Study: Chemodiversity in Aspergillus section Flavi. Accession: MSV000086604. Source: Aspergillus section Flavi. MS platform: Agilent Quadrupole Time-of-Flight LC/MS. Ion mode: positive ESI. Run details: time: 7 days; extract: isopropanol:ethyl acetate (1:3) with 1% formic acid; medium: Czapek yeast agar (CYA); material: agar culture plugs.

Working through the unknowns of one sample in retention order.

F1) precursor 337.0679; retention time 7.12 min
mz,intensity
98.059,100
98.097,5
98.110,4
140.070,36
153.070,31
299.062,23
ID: Ion formula C17H14NaO6+; adduct and structure open. A better scan would help confirm this. Some main peaks are unassigned, so the spectrum may be mixed.

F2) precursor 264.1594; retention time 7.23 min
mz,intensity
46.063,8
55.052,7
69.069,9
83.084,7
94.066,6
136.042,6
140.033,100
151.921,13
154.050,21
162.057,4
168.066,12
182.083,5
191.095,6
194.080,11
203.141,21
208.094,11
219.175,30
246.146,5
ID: C15H22NO3+; most likely C15H21NO3 as [M+H]+. No structure assigned. A better scan would help confirm this.
Possible structures for C15H21NO3 [M+H]+ (probability): Pyridoxatin, C=CC1CC(C)CC(C)C1c1c(O)ccn(O)c1=O: 0.28 | other: 0.72
Peak assignments: 94.066 = C6H8N+ (C9H14O3 lost) | 140.033 = C6H6NO3+ (C9H16 lost) | 154.050 = C7H8NO3+ (C8H14 lost) | 168.066 = C8H10NO3+ (C7H12 lost) | 194.080 = C10H12NO3+ (C5H10 lost)

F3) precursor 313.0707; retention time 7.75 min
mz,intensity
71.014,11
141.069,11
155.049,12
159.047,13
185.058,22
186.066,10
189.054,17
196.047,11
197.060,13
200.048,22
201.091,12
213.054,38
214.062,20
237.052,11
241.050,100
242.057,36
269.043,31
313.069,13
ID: Ion formula C17H13O6+; adduct and structure open.

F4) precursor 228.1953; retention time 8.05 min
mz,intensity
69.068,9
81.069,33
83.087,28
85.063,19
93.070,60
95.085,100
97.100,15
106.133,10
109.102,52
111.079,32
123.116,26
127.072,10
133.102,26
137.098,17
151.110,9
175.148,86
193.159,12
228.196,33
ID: Ion formula C13H26NO2+; adduct and structure open. A better scan would help confirm this.
Peak assignments: 81.069 = C6H9+ (C7H17NO2 lost) | 93.070 = C7H9+ (C6H17NO2 lost) | 95.085 = C7H11+ (C6H15NO2 lost) | 109.102 = C8H13+ (C5H13NO2 lost) | 123.116 = C9H15+ (C4H11NO2 lost) | 133.102 = C10H13+ (C3H13NO2 lost) | 151.110 = C10H15O+ (C3H11NO lost) | 175.148 = C13H19+ (2 H2O + NH3 lost) | 228.196 = C13H26NO2+ precursor

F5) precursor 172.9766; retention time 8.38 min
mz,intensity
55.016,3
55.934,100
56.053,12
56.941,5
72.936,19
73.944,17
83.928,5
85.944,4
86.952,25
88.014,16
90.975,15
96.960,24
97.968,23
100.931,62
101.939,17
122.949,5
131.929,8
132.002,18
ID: Reads as inorganic or metal-containing ion.

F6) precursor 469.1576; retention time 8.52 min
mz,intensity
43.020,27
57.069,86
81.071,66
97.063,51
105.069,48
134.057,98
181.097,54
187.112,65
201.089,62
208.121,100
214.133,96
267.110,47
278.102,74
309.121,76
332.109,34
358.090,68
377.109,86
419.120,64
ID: Ion formula probably C22H26N2NaO8+. This ion alone may not settle the call.
Peak assignments: 57.069 = C4H9+ | 134.057 = C6H9NNaO+ | 181.097 = C9H13N2O2+ | 187.112 = C13H15O+ | 267.110 = C14H16N2NaO2+ | 278.102 = C14H16NO5+ (C8H10NNaO3 lost) | 309.121 = C16H18N2NaO3+ (C6H8O5 lost) | 332.109 = C15H19NNaO6+ (C7H7NO2 lost) | 358.090 = C16H17NNaO7+ (C6H9NO lost) | 377.109 = C19H18N2NaO5+ (C3H8O3 lost)

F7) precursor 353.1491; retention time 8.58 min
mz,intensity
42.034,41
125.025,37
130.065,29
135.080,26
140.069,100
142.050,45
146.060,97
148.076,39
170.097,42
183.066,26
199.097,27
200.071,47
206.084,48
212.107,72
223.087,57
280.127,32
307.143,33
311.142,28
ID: C20H21N2O4+; most likely C20H20N2O4 as [M+H]+. No structure assigned.
Peak assignments: 42.034 = C2H4N+ | 130.065 = C9H8N+ | 135.080 = C9H11O+ | 142.050 = C6H8NO3+ | 146.060 = C9H8NO+ | 148.076 = C9H10NO+ | 183.066 = C9H11O4+ (C11H10N2 lost) | 199.097 = C10H15O4+ (C10H6N2 lost) | 200.071 = C12H10NO2+ (C8H11NO2 lost) | 206.084 = C14H10N2+• | 212.107 = C14H14NO+ (C6H7NO3 lost) | 223.087 = C14H11N2O+ (C6H10O3 lost) | 307.143 = C19H19N2O2+ (CH2O2 lost)

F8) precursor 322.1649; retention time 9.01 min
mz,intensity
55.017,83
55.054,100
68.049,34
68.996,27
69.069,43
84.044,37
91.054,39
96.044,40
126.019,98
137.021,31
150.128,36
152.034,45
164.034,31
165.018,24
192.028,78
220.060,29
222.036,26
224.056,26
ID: C17H24NO5+; most likely C17H23NO5 as [M+H]+. No structure assigned. A better scan would help confirm this.
Possible structures for C17H23NO5 [M+H]+ (probability): CCCCCCCC=Cc1oc2c(c(=O)c1O)C(=O)NC2CO (in silico): 0.17 | other: 0.83
Peak assignments: 55.017 = C3H3O+ | 55.054 = C4H7+ | 68.049 = C4H6N+ | 69.069 = C5H9+ | 84.044 = C4H6NO+ | 91.054 = C7H7+ | 96.044 = C5H6NO+ | 126.019 = C5H4NO3+ (C12H20O2 lost) | 150.128 = C10H16N+ (C7H8O5 lost) | 152.034 = C7H6NO3+ (C10H18O2 lost) | 164.034 = C8H6NO3+ (C9H18O2 lost) | 165.018 = C8H5O4+ (C9H19NO lost) | 192.028 = C9H6NO4+ (C8H18O lost) | 220.060 = C11H10NO4+ (C6H14O lost) | 224.056 = C10H10NO5+ (C7H14 lost)

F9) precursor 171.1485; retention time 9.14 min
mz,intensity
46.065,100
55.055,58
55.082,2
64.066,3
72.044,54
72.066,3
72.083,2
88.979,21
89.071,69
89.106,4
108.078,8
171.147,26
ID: Likely 3-Cyclohexyl-1,1-dimethylurea, CN(C)C(=O)NC1CCCCC1 (C9H18N2O, [M+H]+). Class: Organic carbonic acids and derivatives.
Possible structures for C9H18N2O [M+H]+ (probability): 3-Cyclohexyl-1,1-dimethylurea, CN(C)C(=O)NC1CCCCC1: 0.73 | other: 0.27
Peak assignments: 46.065 = C2H8N+ (C7H11NO lost) | 55.055 = C4H7+ (C5H12N2O lost) | 72.044 = C3H6NO+ (C6H13N lost) | 89.071 = C3H9N2O+ (C6H10 lost) | 171.147 = C9H19N2O+ precursor

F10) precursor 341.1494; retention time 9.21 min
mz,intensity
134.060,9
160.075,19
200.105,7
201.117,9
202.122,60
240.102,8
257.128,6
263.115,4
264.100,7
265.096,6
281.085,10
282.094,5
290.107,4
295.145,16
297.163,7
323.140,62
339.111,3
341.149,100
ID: C19H21N2O4+; most likely C19H20N2O4 as [M+H]+. No structure assigned.
Possible structures for C19H20N2O4 [M+H]+ (probability): CC(=O)C1=C(O)C2C3C(=O)c4c(N)cccc4CC3C(C)(C)N2C1=O (in silico): 0.22 | other: 0.78
Peak assignments: 134.060 = C8H8NO+ | 160.075 = C10H10NO+ (C9H11NO3 lost) | 202.122 = C13H16NO+ (C6H5NO3 lost) | 240.102 = C15H14NO2+ (C4H7NO2 lost) | 257.128 = C15H17N2O2+ (C4H4O2 lost) | 264.100 = C17H14NO2+ (C2H7NO2 lost) | 265.096 = C16H13N2O2+ (C3H8O2 lost) | 341.149 = C19H21N2O4+ precursor

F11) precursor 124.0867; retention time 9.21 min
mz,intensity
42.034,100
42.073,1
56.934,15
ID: [M+H]+ of C6H9N3; best candidate, uncertain: 3,3'-Iminobispropanenitrile, N#CCCNCCC#N. Class: Organonitrogen compounds. A better scan would help confirm this.
Possible structures for C6H9N3 [M+H]+ (probability): 3,3'-Iminobispropanenitrile, N#CCCNCCC#N: 0.59 | 2,5-dimethylpyrimidin-4-amine, Cc1ncc(C)c(N)n1: 0.09 | other: 0.32
Peak assignments: 42.034 = C2H4N+ (C4H6N2 lost)

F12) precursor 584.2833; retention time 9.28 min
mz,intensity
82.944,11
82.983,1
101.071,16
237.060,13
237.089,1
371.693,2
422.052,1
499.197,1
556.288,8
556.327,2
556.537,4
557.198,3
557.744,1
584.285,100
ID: Mass differences fit CO to 556.288. By mass alone: 101.071 C4H9N2O+.

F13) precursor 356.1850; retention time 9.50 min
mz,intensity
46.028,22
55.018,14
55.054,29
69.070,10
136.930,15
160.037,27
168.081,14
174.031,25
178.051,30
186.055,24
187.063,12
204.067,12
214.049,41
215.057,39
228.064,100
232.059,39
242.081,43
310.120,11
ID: Ion formula C21H26NO4+; adduct and structure open.
Peak assignments: 46.028 = CH4NO+ | 55.018 = C3H3O+ | 55.054 = C4H7+ | 69.070 = C5H9+ | 168.081 = C12H10N+ (C9H16O4 lost) | 174.031 = C10H6O3+• | 186.055 = C11H8NO2+ (C10H18O2 lost) | 187.063 = C11H9NO2+• | 214.049 = C12H8NO3+ (C9H18O lost) | 215.057 = C12H9NO3+• | 242.081 = C14H12NO3+ (C7H14O lost) | 310.120 = C19H18O4+•

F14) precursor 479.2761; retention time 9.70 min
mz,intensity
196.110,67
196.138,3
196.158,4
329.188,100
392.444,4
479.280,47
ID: Ion formula probably C28H40NaO5+. This ion alone may not settle the call.
Peak assignments: 329.188 = C22H26NaO+ (C6H14O4 lost) | 479.280 = C28H40NaO5+ precursor

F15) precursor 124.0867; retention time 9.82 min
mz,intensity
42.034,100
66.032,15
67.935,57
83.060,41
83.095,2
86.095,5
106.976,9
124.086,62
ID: Ion formula C6H10N3+; adduct and structure open. A better scan would help confirm this.
Peak assignments: 42.034 = C2H4N+ (C4H6N2 lost) | 83.060 = C4H7N2+ (C2H3N lost) | 124.086 = C6H10N3+ precursor

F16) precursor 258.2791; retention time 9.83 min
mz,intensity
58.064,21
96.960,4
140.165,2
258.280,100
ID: Ion formula probably C16H36NO+.

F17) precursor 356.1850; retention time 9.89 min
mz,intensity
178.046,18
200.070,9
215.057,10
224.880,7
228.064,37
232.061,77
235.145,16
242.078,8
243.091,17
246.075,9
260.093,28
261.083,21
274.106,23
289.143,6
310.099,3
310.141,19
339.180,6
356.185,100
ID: Ion formula probably C21H26NO4+.

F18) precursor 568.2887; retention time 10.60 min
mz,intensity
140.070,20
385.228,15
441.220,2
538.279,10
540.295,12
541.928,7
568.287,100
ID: Mass differences fit CO to 540.295, CH2O to 538.279.

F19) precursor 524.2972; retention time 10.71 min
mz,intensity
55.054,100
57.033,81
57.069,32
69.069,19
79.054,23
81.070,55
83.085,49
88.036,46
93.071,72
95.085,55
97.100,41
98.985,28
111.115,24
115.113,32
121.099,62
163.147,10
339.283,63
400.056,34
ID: Ion formula probably C24H47NO9P+.
Peak assignments: 55.054 = C4H7+ | 57.033 = C3H5O+ | 57.069 = C4H9+ | 69.069 = C5H9+ | 79.054 = C6H7+ | 81.070 = C6H9+ | 83.085 = C6H11+ | 93.071 = C7H9+ | 95.085 = C7H11+ | 97.100 = C7H13+ | 98.985 = H4O4P+

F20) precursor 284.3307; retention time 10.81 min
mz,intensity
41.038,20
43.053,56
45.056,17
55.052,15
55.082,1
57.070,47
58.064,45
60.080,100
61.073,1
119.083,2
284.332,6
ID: [M]+ of C19H42N; a weak lead is cetrimonium, CCCCCCCCCCCCCCCC[N+](C)(C)C or something close to it. Class: Organonitrogen compounds.
Possible structures for C19H42N [M]+ (probability): cetrimonium, CCCCCCCCCCCCCCCC[N+](C)(C)C: 0.59 | other: 0.41
Peak assignments: 41.038 = C3H5+ | 43.053 = C3H7+ | 57.070 = C4H9+ | 60.080 = C3H10N+ | 284.332 = C19H42N+ precursor

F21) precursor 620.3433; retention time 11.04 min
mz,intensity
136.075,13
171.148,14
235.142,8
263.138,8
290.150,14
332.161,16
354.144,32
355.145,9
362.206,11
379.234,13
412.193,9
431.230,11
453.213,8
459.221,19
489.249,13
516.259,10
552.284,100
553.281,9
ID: C34H46N5O6+; most likely C34H45N5O6 as [M+H]+. No structure assigned. Class: Carboxylic acids and derivatives.
Peak assignments: 136.075 = C8H10NO+ | 171.148 = C9H19N2O+ | 263.138 = C14H19N2O3+ | 290.150 = C15H20N3O3+ | 354.144 = C19H20N3O4+ | 362.206 = C19H28N3O4+ | 453.213 = C24H29N4O5+ (C10H17NO lost) | 459.221 = C23H31N4O6+ (C11H15N lost) | 489.249 = C28H33N4O4+ (C6H13NO2 lost) | 516.259 = C29H34N5O4+ (C5H12O2 lost) | 553.281 = C33H37N4O4+ (CH9NO2 lost)

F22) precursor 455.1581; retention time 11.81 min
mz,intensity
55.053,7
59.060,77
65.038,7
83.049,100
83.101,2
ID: By mass alone: 83.049 C5H7O+, 65.038 C5H5+, 59.060 C2H7N2+.

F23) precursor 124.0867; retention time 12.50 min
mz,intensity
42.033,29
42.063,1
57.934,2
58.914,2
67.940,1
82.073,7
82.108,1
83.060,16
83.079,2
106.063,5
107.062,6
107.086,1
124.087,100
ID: Ion formula C6H10N3+; adduct and structure open. A better scan would help confirm this.
Peak assignments: 42.033 = C2H4N+ (C4H6N2 lost) | 83.060 = C4H7N2+ (C2H3N lost) | 124.087 = C6H10N3+ precursor

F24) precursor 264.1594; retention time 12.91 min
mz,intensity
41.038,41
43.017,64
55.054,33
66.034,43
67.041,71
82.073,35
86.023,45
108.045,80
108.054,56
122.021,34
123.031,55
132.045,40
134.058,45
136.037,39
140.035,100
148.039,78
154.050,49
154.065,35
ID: Ion formula probably C15H22NO3+.
Possible structures for C15H21NO3 [M+H]+ (probability): Pyridoxatin, C=CC1CC(C)CC(C)C1c1c(O)ccn(O)c1=O: 0.15 | other: 0.85
Peak assignments: 41.038 = C3H5+ | 55.054 = C4H7+ | 66.034 = C4H4N+ (C11H18O3 lost) | 86.023 = C3H4NO2+ (C12H18O lost) | 108.045 = C6H6NO+ (C9H16O2 lost) | 123.031 = C6H5NO2+• | 140.035 = C6H6NO3+ (C9H16 lost) | 148.039 = C8H6NO2+ (C7H16O lost) | 154.050 = C7H8NO3+ (C8H14 lost)

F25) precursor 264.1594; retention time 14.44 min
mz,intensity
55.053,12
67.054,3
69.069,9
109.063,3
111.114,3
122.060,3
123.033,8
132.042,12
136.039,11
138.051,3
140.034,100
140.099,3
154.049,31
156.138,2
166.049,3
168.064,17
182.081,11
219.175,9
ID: C15H22NO3+; most likely C15H21NO3 as [M+H]+. No structure assigned. A better scan would help confirm this.
Possible structures for C15H21NO3 [M+H]+ (probability): Pyridoxatin, C=CC1CC(C)CC(C)C1c1c(O)ccn(O)c1=O: 0.18 | N#CCC(O)c1ccc(OCCC2CCCCC2)o1: 0.03 | other: 0.79
Peak assignments: 69.069 = C5H9+ (C10H13NO3 lost) | 136.039 = C7H6NO2+ (C8H16O lost) | 140.034 = C6H6NO3+ (C9H16 lost) | 182.081 = C9H12NO3+ (C6H10 lost)
